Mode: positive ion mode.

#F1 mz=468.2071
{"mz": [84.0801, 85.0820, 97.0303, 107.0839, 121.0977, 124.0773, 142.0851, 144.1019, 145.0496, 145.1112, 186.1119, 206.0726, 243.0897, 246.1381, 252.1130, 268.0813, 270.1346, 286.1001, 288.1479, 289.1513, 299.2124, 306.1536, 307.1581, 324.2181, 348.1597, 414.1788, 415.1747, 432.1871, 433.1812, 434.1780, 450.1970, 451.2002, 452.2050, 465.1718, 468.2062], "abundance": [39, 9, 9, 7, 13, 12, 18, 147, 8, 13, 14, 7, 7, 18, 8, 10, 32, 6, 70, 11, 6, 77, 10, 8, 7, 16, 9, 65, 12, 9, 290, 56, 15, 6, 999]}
Ion formula probably C19H34NO12+. Estimated probability 0.60. tR 3.1 min.
Fragment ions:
- 84.0801 C5H10N+
- 124.0773 C7H10NO+
- 142.0851 C7H12NO2+
- 144.1019 C7H14NO2+
- 186.1119 C9H16NO3+
- 270.1346 C13H20NO5+
- 288.1479 C13H22NO6+
- 306.1536 C13H24NO7+
- 414.1788 C19H28NO9+
- 432.1871 C19H30NO10+
- 450.1970 C19H32NO11+
- 468.2062 C19H34NO12+ precursor

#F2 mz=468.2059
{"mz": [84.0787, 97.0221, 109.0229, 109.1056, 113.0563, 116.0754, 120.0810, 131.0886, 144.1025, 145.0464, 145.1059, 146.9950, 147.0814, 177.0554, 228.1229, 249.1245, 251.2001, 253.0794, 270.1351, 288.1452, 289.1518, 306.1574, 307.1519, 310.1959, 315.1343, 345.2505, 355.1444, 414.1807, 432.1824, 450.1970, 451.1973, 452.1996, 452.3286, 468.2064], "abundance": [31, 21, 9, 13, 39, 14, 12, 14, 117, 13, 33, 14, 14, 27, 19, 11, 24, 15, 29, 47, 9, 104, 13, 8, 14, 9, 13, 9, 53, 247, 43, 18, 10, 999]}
Ion formula probably C19H34NO12+. Estimated probability 0.62. tR 3.2 min.
Fragment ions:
- 120.0810 C8H10N+
- 144.1025 C7H14NO2+
- 147.0814 C10H11O+
- 177.0554 C10H9O3+
- 228.1229 C11H18NO4+
- 251.2001 C16H27O2+
- 270.1351 C13H20NO5+
- 288.1452 C13H22NO6+
- 306.1574 C13H24NO7+
- 307.1519 C17H23O5+
- 355.1444 C17H23O8+
- 450.1970 C19H32NO11+
- 468.2064 C19H34NO12+ precursor

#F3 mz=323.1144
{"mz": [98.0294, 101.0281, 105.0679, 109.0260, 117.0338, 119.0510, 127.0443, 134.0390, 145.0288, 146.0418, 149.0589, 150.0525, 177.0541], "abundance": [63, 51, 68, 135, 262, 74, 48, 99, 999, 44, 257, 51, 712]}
Tentatively COc1cc(C=CC(=O)OC2C(C)OC(O)C(O)C2O)ccc1O or a related isomer (C16H20O8, [M+H-H2O]+). Estimated probability 0.52. tR 3.2 min.
Fragment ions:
- 117.0338 C8H5O+
- 119.0510 C8H7O+
- 145.0288 C9H5O2+
- 149.0589 C9H9O2+
- 177.0541 C10H9O3+
Ranked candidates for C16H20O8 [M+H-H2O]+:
- 0.40 COc1cc(C=CC(=O)OC2C(C)OC(O)C(O)C2O)ccc1O
- 0.06 COc1cc(C=CC(=O)OC2C(O)C(C)OC(O)C2O)ccc1O
- 0.06 COc1cc(C=CC(=O)OC2C(O)OC(C)C(O)C2O)ccc1O
- 0.48 other

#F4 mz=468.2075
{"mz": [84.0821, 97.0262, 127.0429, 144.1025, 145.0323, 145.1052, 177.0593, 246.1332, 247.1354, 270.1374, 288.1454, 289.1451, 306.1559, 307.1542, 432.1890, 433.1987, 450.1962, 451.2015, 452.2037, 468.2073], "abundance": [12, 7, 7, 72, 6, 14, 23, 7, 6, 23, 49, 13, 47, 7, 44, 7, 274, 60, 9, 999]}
Ion formula probably C19H34NO12+. Estimated probability 0.62. tR 3.5 min.
Fragment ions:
- 84.0821 C5H10N+
- 144.1025 C7H14NO2+
- 270.1374 C13H20NO5+
- 288.1454 C13H22NO6+
- 289.1451 C17H21O4+
- 306.1559 C13H24NO7+
- 432.1890 C19H30NO10+
- 450.1962 C19H32NO11+
- 468.2073 C19H34NO12+ precursor

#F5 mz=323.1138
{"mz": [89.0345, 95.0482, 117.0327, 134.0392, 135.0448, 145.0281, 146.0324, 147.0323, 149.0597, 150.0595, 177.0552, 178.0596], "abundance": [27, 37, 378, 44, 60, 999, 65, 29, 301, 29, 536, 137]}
Tentatively COc1cc(C=CC(=O)OC2C(C)OC(O)C(O)C2O)ccc1O or a related isomer (C16H20O8, [M+H-H2O]+). Likely class: Cinnamic acids and derivatives. Estimated probability 0.52. tR 3.7 min.
Fragment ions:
- 117.0327 C8H5O+
- 135.0448 C8H7O2+
- 145.0281 C9H5O2+
- 149.0597 C9H9O2+
- 177.0552 C10H9O3+
Ranked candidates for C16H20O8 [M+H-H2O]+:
- 0.40 COc1cc(C=CC(=O)OC2C(C)OC(O)C(O)C2O)ccc1O
- 0.06 COc1cc(C=CC(=O)OC2C(O)C(C)OC(O)C2O)ccc1O
- 0.06 COc1cc(C=CC(=O)OC2C(O)OC(C)C(O)C2O)ccc1O
- 0.48 other

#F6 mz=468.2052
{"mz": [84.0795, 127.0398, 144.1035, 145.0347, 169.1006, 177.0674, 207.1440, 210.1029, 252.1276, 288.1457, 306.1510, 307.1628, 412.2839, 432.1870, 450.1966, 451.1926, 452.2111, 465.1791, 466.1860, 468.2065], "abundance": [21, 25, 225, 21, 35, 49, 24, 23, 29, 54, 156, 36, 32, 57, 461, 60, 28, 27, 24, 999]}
Ion formula probably C19H34NO12+. Estimated probability 0.62. tR 3.9 min.
Fragment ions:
- 84.0795 C5H10N+
- 127.0398 C6H7O3+
- 144.1035 C7H14NO2+
- 169.1006 C13H13+
- 288.1457 C13H22NO6+
- 432.1870 C19H30NO10+
- 450.1966 C19H32NO11+
- 468.2065 C19H34NO12+ precursor

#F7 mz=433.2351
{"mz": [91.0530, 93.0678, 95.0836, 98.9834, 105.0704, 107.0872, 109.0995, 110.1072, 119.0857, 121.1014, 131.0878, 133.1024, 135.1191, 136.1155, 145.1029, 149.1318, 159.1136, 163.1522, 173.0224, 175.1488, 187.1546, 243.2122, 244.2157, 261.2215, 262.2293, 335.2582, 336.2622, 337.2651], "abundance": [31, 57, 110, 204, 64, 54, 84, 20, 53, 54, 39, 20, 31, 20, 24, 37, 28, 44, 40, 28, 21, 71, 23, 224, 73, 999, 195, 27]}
A weak lead: LPA 18:3, C21H37O7P, [M+H]+. Estimated probability 0.50. tR 4.9 min.
Fragment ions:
- 98.9834 H4O4P+
- 105.0704 C8H9+
- 107.0872 C8H11+
- 119.0857 C9H11+
- 121.1014 C9H13+
- 243.2122 C18H27+
- 261.2215 C18H29O+
- 335.2582 C21H35O3+

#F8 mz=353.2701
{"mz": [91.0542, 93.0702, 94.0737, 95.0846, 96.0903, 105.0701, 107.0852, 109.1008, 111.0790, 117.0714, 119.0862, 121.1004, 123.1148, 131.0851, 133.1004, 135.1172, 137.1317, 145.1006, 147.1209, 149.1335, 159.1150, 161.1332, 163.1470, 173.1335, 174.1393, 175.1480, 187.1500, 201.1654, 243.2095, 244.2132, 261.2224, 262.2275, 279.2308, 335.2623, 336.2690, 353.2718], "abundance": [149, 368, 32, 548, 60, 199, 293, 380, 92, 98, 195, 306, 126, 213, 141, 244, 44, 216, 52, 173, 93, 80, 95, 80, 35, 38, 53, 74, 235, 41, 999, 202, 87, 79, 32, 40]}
Likely formula C21H36O4 ([M+H]+, ion C21H37O4+). A better scan would help confirm this. Estimated probability 0.74. tR 5.0 min.
Fragment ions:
- 91.0542 C7H7+
- 93.0702 C7H9+
- 95.0846 C7H11+
- 105.0701 C8H9+
- 107.0852 C8H11+
- 109.1008 C8H13+
- 117.0714 C9H9+
- 119.0862 C9H11+
- 121.1004 C9H13+
- 131.0851 C10H11+
- 133.1004 C10H13+
- 135.1172 C10H15+
- 137.1317 C10H17+
- 145.1006 C11H13+
- 149.1335 C11H17+
- 161.1332 C12H17+
- 163.1470 C12H19+
- 173.1335 C13H17+
- 187.1500 C14H19+
- 243.2095 C18H27+
- 261.2224 C18H29O+
- 279.2308 C18H31O2+
- 335.2623 C21H35O3+
- 353.2718 C21H37O4+ precursor

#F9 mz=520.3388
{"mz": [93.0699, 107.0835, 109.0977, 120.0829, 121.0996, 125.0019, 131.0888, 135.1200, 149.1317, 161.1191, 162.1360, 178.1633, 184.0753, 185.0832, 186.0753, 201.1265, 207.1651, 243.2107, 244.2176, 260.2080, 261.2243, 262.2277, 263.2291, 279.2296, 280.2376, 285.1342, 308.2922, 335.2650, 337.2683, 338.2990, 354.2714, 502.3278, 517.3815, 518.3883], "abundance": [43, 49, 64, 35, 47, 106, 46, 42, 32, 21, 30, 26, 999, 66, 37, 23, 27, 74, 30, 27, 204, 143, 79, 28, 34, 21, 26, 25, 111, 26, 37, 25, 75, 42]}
Likely formula C26H50NO7P ([M+H]+, ion C26H51NO7P+). Estimated probability 0.78. tR 5.0 min.
Fragment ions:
- 93.0699 C7H9+
- 125.0019 C2H6O4P+
- 185.0832 C9H13O4+
- 243.2107 C18H27+
- 261.2243 C18H29O+

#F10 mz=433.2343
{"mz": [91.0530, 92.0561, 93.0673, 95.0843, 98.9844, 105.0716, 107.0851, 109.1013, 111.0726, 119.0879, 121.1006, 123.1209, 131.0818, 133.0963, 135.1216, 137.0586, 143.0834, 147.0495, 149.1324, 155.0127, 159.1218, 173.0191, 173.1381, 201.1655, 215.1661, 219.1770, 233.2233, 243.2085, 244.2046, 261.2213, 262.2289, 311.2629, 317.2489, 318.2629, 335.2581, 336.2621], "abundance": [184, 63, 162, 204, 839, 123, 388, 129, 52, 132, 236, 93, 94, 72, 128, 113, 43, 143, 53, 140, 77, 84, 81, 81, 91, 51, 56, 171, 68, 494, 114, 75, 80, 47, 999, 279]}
A weak lead: LPA 18:3, C21H37O7P, [M+H]+. Estimated probability 0.50. tR 5.0 min.
Fragment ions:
- 91.0530 C7H7+
- 95.0843 C7H11+
- 98.9844 H4O4P+
- 105.0716 C8H9+
- 107.0851 C8H11+
- 109.1013 C8H13+
- 119.0879 C9H11+
- 121.1006 C9H13+
- 137.0586 C8H9O2+
- 149.1324 C11H17+
- 201.1655 C15H21+
- 215.1661 C12H23O3+
- 219.1770 C15H23O+
- 261.2213 C18H29O+
- 311.2629 C19H35O3+
- 335.2581 C21H35O3+

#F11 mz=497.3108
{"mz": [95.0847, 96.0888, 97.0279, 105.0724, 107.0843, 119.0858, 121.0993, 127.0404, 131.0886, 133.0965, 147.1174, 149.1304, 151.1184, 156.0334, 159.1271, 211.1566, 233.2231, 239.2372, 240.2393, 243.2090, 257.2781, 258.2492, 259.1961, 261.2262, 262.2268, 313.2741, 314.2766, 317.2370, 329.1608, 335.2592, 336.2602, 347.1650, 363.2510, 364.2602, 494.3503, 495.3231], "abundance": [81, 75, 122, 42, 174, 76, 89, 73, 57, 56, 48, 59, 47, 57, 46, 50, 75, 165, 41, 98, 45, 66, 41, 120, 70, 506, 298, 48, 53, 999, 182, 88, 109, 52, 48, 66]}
Ion formula probably C27H45O8+. Estimated probability 0.79. tR 5.1 min.
Fragment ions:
- 95.0847 C7H11+
- 97.0279 C5H5O2+
- 107.0843 C8H11+
- 119.0858 C9H11+
- 127.0404 C6H7O3+
- 147.1174 C11H15+
- 239.2372 C16H31O+
- 243.2090 C18H27+
- 313.2741 C19H37O3+
- 317.2370 C17H33O5+
- 329.1608 C16H25O7+
- 335.2592 C21H35O3+
- 363.2510 C22H35O4+

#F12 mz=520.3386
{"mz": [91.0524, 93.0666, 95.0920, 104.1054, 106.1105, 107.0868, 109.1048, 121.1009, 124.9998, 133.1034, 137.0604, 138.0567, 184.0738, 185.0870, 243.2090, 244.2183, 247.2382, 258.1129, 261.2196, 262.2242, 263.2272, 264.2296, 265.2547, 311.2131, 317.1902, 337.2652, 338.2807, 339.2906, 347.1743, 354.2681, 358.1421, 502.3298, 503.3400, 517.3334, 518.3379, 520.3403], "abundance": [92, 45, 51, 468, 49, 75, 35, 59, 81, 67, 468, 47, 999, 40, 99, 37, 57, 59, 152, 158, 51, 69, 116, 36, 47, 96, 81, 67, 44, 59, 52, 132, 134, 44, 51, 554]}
A weak lead: LPC 18:2, C26H50NO7P, [M+H]+. Estimated probability 0.53. tR 5.1 min.
Fragment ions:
- 107.0868 C8H11+
- 121.1009 C9H13+
- 124.9998 C2H6O4P+
- 133.1034 C10H13+
- 137.0604 C8H9O2+
- 138.0567 C7H8NO2+
- 184.0738 C5H15NO4P+
- 243.2090 C18H27+
- 261.2196 C18H29O+
- 265.2547 C18H33O+
- 317.1902 C16H30O4P+
- 338.2807 C17H41NO3P+
- 339.2906 C21H39O3+
- 354.2681 C20H36NO4+
- 502.3298 C26H49NO6P+

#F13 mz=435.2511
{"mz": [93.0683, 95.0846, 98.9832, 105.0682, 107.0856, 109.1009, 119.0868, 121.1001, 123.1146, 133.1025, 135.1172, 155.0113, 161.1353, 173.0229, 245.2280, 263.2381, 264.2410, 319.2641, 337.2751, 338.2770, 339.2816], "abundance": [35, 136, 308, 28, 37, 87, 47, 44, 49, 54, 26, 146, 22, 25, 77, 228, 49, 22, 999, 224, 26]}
A weak lead: LPA 18:2, C21H39O7P, [M+H]+. A better scan would help confirm this. Estimated probability 0.58. tR 5.2 min.
Fragment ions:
- 95.0846 C7H11+
- 98.9832 H4O4P+
- 109.1009 C8H13+
- 119.0868 C9H11+
- 121.1001 C9H13+
- 133.1025 C10H13+
- 155.0113 C3H8O5P+
- 245.2280 C18H29+
- 263.2381 C18H31O+
- 337.2751 C21H37O3+

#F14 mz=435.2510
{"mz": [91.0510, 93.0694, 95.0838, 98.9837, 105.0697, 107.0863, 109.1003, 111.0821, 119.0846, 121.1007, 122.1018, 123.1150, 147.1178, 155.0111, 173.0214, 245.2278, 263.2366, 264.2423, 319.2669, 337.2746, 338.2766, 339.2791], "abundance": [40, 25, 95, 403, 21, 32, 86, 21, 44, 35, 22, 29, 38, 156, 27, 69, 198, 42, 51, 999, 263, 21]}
A weak lead: LPA 18:2, C21H39O7P, [M+H]+. A better scan would help confirm this. Estimated probability 0.59. tR 5.3 min.
Fragment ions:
- 98.9837 H4O4P+
- 109.1003 C8H13+
- 119.0846 C9H11+
- 155.0111 C3H8O5P+
- 245.2278 C18H29+
- 263.2366 C18H31O+
- 337.2746 C21H37O3+

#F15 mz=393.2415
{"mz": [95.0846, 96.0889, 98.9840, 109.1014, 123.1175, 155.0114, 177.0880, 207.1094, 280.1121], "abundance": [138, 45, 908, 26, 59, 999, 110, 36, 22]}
Composition C19H38O6P+; not identified further. Estimated probability 0.99. tR 5.5 min.
Fragment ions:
- 95.0846 C7H11+
- 98.9840 H4O4P+
- 123.1175 C9H15+
- 155.0114 C3H8O5P+

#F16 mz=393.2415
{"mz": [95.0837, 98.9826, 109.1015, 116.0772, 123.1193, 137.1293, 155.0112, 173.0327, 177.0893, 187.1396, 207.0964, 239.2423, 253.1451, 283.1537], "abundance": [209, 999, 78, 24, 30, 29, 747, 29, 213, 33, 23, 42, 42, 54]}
Composition C19H38O6P+; not identified further. Much of the strong signal is not assigned to this ion. tR 5.5 min.

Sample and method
Listed for the study as a whole: Solanum lycopersicum, Capsicum annuum, Solanum umbelliferum
Instrument: micrOTOF-Q II
Material: fruit
Extract: ethyl acetate:methanol:water 2:2:1
Study: 3D Nightshades MTQ
